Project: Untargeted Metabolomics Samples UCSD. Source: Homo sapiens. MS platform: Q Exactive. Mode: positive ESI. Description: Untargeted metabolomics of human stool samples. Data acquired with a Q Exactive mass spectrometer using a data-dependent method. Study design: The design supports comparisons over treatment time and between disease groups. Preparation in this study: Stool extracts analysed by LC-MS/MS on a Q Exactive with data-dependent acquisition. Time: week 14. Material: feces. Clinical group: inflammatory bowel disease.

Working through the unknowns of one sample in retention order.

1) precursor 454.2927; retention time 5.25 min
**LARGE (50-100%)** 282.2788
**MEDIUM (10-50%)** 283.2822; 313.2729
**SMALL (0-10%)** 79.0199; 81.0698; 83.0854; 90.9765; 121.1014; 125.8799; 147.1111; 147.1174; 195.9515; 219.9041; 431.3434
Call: Probably LPE 16:0, C21H44NO7P, as [M+H]+.
Peak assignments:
- 83.0854: C6H11+
- 121.1014: C9H13+
- 282.2788: C18H36NO+
- 313.2729: C19H37O3+

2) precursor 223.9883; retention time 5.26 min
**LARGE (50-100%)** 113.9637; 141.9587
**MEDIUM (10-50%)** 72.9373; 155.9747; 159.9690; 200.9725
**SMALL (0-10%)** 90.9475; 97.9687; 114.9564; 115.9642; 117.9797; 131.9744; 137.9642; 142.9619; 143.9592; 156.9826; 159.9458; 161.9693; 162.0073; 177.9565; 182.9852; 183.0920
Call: Likely inorganic or metal-containing ion.

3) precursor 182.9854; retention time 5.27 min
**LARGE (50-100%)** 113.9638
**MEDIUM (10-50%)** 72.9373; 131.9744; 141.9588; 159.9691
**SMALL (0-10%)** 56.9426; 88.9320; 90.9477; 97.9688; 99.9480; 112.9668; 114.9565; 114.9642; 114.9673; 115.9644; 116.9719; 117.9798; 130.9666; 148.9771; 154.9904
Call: Likely inorganic or metal-containing ion.

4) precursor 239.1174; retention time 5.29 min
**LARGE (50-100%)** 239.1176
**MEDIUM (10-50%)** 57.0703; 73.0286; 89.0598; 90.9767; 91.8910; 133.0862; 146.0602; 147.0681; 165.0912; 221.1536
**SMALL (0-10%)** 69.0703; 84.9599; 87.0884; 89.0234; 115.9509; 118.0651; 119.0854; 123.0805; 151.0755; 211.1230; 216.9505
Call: Tentative composition C15H15N2O+. This spectrum alone may not be enough to confirm it.

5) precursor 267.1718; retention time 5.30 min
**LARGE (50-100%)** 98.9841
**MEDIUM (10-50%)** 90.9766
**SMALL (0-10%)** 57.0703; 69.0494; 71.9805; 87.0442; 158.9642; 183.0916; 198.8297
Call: Tentatively Tributyl phosphate, CCCCOP(=O)(OCCCC)OCCCC (C12H27O4P, [M+H]+). A better scan would help confirm this.
Chance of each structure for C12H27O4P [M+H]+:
- 69% Tributyl phosphate, CCCCOP(=O)(OCCCC)OCCCC
- 5% Triisobutyl phosphate, CC(C)COP(=O)(OCC(C)C)OCC(C)C
- 26% other
Peak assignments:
- 57.0703: C4H9+
- 98.9841: H4O4P+

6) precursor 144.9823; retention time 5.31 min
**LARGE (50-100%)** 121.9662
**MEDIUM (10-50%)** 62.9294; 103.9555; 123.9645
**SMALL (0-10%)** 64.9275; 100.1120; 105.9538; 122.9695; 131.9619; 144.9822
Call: Likely inorganic or metal-containing ion.

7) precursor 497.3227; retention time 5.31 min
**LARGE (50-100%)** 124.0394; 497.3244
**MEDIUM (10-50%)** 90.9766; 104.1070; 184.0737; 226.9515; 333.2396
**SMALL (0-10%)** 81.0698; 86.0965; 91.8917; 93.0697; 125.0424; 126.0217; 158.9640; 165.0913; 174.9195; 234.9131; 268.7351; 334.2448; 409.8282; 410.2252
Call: By mass alone: 165.0913 C10H13O2+, 124.0394 C6H6NO2+, 104.1070 C5H14NO+, 86.0965 C5H12N+.

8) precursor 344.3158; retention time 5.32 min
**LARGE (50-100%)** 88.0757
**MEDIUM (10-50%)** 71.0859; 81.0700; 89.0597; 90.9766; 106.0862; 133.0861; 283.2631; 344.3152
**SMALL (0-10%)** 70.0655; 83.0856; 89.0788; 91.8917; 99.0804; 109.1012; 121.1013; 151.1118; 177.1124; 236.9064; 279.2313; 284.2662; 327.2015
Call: [M+H]+ of C20H41NO3; a weak lead is N,N-bis(2-hydroxyethyl)hexadecanamide, CCCCCCCCCCCCCCCC(=O)N(CCO)CCO or something close to it. Likely class: Fatty Acyls. A better scan would help confirm this.
Chance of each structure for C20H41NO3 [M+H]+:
- 52% N,N-bis(2-hydroxyethyl)hexadecanamide, CCCCCCCCCCCCCCCC(=O)N(CCO)CCO
- 4% 2-(2-hydroxyethylamino)ethyl hexadecanoate, CCCCCCCCCCCCCCCC(=O)OCCNCCO (in silico)
- 44% other
Peak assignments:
- 70.0655: C4H8N+
- 71.0859: C5H11+
- 81.0700: C6H9+
- 83.0856: C6H11+
- 88.0757: C4H10NO+
- 99.0804: C6H11O+
- 106.0862: C4H12NO2+
- 109.1012: C8H13+
- 121.1013: C9H13+
- 151.1118: C10H15O+
- 283.2631: C18H35O2+
- 344.3152: precursor

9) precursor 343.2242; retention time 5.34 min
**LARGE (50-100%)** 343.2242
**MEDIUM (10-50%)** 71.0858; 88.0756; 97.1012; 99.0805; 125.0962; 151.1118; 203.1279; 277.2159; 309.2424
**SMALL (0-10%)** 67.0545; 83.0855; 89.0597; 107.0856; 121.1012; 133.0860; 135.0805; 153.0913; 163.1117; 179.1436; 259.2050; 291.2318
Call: Tentative composition C20H32NaO3+. A better scan would help confirm this.
Chance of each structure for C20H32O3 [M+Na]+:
- 11% vigulariol, C=C1CCC(C(C)C)C2C1C1CC(C)(O)C3CCC(C)(O3)C2O1
- 3% C=C1CCC(C(C)C)C2C1C1CC3(C)OC(C)(CCC3O)C2O1
- 86% other
Peak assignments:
- 67.0545: C5H7+
- 71.0858: C5H11+
- 83.0855: C6H11+
- 97.1012: C7H13+
- 99.0805: C6H11O+
- 107.0856: C8H11+
- 121.1012: C9H13+
- 125.0962: C8H13O+
- 135.0805: C9H11O+
- 151.1118: C10H15O+
- 153.0913: C9H13O2+
- 163.1117: C11H15O+
- 179.1436: C12H19O+
- 259.2050: C18H27O+
- 277.2159: C18H29O2+
- 291.2318: C19H31O2+
- 343.2242: precursor

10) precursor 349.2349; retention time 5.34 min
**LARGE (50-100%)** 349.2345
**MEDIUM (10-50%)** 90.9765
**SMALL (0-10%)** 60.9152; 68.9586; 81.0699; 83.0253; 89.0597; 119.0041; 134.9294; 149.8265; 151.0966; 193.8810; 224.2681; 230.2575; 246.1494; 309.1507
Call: Ion formula C19H34NaO4+; adduct and structure open. This ion alone may not settle the call.

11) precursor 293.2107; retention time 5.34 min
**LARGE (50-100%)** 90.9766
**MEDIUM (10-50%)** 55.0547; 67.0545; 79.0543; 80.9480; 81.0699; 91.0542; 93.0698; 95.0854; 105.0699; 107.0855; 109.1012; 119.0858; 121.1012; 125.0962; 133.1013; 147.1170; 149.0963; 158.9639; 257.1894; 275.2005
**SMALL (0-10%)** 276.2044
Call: Ion formula C18H29O3+; adduct and structure open.
Peak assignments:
- 55.0547: C4H7+
- 67.0545: C5H7+
- 79.0543: C6H7+
- 81.0699: C6H9+
- 91.0542: C7H7+
- 93.0698: C7H9+
- 95.0854: C7H11+
- 105.0699: C8H9+
- 107.0855: C8H11+
- 109.1012: C8H13+
- 119.0858: C9H11+
- 121.1012: C9H13+
- 125.0962: C8H13O+
- 133.1013: C10H13+
- 147.1170: C11H15+
- 149.0963: C10H13O+
- 257.1894: C18H25O+
- 275.2005: C18H27O2+

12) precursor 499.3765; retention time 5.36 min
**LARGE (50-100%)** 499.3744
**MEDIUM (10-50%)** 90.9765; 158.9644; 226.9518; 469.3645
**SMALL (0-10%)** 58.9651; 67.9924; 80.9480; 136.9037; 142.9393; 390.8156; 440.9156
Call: Tentative composition C30H52NaO4+. A better scan would help confirm this.

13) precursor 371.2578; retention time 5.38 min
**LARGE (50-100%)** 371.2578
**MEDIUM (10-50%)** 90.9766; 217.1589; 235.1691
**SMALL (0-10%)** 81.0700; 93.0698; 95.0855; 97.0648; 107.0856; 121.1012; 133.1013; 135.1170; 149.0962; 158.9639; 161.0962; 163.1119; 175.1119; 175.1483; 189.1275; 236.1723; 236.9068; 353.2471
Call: Ion formula C24H35O3+; adduct and structure open.
Peak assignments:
- 81.0700: C6H9+
- 93.0698: C7H9+
- 95.0855: C7H11+
- 97.0648: C6H9O+
- 107.0856: C8H11+
- 121.1012: C9H13+
- 133.1013: C10H13+
- 135.1170: C10H15+
- 149.0962: C10H13O+
- 161.0962: C11H13O+
- 163.1119: C11H15O+
- 175.1119: C12H15O+
- 175.1483: C13H19+
- 189.1275: C13H17O+
- 217.1589: C15H21O+
- 235.1691: C15H23O2+
- 353.2471: C24H33O2+
- 371.2578: precursor

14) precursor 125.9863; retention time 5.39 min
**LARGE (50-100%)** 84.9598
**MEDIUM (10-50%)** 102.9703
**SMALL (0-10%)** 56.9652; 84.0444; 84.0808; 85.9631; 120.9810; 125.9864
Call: Reads as calcium adduct ion (CaC3H4NO2+).

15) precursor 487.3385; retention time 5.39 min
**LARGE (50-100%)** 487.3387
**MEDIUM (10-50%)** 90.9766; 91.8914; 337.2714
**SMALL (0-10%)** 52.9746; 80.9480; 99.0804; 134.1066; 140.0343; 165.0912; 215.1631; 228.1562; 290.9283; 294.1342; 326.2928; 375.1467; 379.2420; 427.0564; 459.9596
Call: By mass alone: 165.0912 C10H13O2+, 140.0343 C6H6NO3+, 99.0804 C6H11O+.

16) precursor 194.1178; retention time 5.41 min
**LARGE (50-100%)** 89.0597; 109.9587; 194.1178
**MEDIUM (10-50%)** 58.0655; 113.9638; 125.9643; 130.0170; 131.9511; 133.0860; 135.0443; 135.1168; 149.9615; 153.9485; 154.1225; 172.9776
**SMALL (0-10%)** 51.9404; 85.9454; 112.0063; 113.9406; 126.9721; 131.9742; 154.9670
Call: Tentative composition C11H16NO2+.

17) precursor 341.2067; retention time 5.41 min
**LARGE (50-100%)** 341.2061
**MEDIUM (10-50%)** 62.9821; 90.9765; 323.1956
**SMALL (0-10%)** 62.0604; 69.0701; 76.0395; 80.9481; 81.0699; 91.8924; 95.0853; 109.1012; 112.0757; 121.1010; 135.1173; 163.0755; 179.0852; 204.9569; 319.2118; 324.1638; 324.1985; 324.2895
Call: Tentative composition C17H29N2O5+. This spectrum alone may not be enough to confirm it.
Peak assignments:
- 62.0604: C2H8NO+
- 69.0701: C5H9+
- 76.0395: C2H6NO2+
- 81.0699: C6H9+
- 95.0853: C7H11+
- 109.1012: C8H13+
- 112.0757: C6H10NO+
- 121.1010: C9H13+
- 135.1173: C10H15+
- 163.0755: C10H11O2+
- 179.0852: C14H11+
- 323.1956: C17H27N2O4+
- 341.2061: precursor

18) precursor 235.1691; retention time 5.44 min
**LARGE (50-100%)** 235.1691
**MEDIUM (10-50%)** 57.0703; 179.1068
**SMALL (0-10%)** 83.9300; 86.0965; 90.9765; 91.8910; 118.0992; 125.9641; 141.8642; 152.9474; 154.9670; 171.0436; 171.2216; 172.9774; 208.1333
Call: Losses from the precursor: C4H8 to 179.1068. By mass alone: 86.0965 C5H12N+, 57.0703 C4H9+.

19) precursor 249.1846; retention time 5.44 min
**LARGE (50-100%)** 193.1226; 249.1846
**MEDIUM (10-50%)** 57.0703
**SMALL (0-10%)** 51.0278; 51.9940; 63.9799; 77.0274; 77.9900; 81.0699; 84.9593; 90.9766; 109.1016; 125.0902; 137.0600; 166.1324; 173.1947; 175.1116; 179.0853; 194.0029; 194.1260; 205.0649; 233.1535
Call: Likely 3',5'-Bis(tert-butyl)-4'-hydroxyacetophenone, CC(=O)c1cc(C(C)(C)C)c(O)c(C(C)(C)C)c1 (C16H24O2, [M+H]+).
Chance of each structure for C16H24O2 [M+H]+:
- 73% 3',5'-Bis(tert-butyl)-4'-hydroxyacetophenone, CC(=O)c1cc(C(C)(C)C)c(O)c(C(C)(C)C)c1
- 3% 1-(3,5-ditert-butyl-2-hydroxyphenyl)ethanone, CC(=O)c1cc(C(C)(C)C)cc(C(C)(C)C)c1O
- 3% 7-tert-butyl-2,2,8-trimethyl-3,4-dihydrochromen-6-ol, Cc1c2c(cc(O)c1C(C)(C)C)CCC(C)(C)O2
- 21% other
Peak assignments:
- 57.0703: C4H9+ (piece *C(C)(C)C)
- 137.0600: C8H9O2+
- 175.1116: C12H15O+
- 193.1226: C12H17O2+ (piece *c1cc(C(C)=O)cc(C(C)(C)C)c1O)
- 249.1846: precursor

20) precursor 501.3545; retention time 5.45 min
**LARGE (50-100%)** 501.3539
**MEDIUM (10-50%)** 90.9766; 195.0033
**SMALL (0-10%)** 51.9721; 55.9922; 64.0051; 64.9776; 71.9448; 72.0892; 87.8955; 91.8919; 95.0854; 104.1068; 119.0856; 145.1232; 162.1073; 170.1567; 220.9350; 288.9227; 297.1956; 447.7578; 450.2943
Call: Ion formula C29H50NaO5+; adduct and structure open. This ion alone may not settle the call.

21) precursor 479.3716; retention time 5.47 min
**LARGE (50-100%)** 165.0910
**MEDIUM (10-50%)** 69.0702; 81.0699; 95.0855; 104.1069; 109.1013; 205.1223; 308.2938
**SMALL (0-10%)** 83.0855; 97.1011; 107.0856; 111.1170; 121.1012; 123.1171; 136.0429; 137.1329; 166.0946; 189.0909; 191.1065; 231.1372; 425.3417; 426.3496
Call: [M+H]+ of C29H50O5; a weak lead is Cc1c(C)c2c(c(C)c1O)CCC(C)(CCCC(C)CCCC(C)(O)CCC(O)C(C)(C)O)O2 or something close to it.
Chance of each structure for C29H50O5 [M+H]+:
- 11% Cc1c(C)c2c(c(C)c1O)CCC(C)(CCCC(C)CCCC(C)(O)CCC(O)C(C)(C)O)O2
- 6% CCC(O)C(O)CCC(C)(O)CCCC(C)CCCC1(C)CCc2c(C)c(O)c(C)c(C)c2O1
- 4% Cc1c(C)c2c(c(C)c1O)CCC(C)(CCCC(CO)CCCC(CO)CCCC(C)CO)O2
- 79% other
Peak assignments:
- 69.0702: C5H9+
- 81.0699: C6H9+
- 83.0855: C6H11+
- 95.0855: C7H11+
- 97.1011: C7H13+
- 107.0856: C8H11+
- 109.1013: C8H13+
- 111.1170: C8H15+
- 121.1012: C9H13+
- 123.1171: C9H15+
- 137.1329: C10H17+
- 165.0910: C10H13O2+
- 189.0909: C12H13O2+
- 191.1065: C12H15O2+
- 205.1223: C13H17O2+
- 231.1372: C15H19O2+
- 425.3417: C29H45O2+

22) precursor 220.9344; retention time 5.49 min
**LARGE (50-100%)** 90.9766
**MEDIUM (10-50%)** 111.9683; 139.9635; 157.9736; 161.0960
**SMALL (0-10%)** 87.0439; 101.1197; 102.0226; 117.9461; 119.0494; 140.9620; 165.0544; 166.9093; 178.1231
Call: Likely inorganic or metal-containing ion.
